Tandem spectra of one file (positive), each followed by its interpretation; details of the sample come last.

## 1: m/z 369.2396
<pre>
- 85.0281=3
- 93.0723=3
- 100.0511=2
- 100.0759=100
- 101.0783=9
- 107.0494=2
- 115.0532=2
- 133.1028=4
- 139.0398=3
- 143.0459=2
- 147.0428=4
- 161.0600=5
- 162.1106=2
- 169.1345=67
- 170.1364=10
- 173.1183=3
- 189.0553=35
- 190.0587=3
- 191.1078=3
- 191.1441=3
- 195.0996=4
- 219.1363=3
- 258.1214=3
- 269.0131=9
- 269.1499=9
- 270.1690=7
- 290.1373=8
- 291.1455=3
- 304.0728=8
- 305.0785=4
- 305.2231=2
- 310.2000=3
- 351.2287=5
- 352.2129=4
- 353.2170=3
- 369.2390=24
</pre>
Best ion formula, uncertain: C19H33N2O5+. Elutes at 195 s.
Annotated peaks: 100.0759: C5H10NO+; 161.0600: C10H9O2+; 169.1345: C9H17N2O+; 189.0553: C11H9O3+; 269.1499: C13H21N2O4+; 351.2287: C19H31N2O4+ (loss of H2O); 352.2129: C19H30NO5+ (loss of NH3); 369.2390: C19H33N2O5+ precursor

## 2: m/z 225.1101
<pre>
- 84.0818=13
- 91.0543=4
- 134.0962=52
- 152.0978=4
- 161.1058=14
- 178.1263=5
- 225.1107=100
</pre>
Small ions: 134.0962 C9H12N+. Elutes at 199 s.

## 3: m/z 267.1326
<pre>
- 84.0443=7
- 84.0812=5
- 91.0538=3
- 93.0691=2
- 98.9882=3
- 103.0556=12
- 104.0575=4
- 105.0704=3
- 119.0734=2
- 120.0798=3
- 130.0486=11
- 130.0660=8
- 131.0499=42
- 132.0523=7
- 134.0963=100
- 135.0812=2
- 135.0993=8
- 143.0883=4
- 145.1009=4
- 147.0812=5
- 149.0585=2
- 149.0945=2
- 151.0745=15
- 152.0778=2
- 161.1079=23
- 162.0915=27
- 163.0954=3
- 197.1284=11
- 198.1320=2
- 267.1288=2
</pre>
Small ions: 161.1079 C10H13N2+, 134.0963 C9H12N+, 84.0812 C5H10N+, 84.0443 C4H6NO+. Elutes at 202 s.

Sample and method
Organism or sample type: Homo sapiens
Mass spectrometer: maXis
Preparation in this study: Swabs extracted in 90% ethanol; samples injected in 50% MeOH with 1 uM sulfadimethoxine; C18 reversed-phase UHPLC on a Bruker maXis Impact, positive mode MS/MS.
Material: urine
Treatment: before probiotic supplement
Method: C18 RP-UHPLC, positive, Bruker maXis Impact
Clinical group: pregnant
Data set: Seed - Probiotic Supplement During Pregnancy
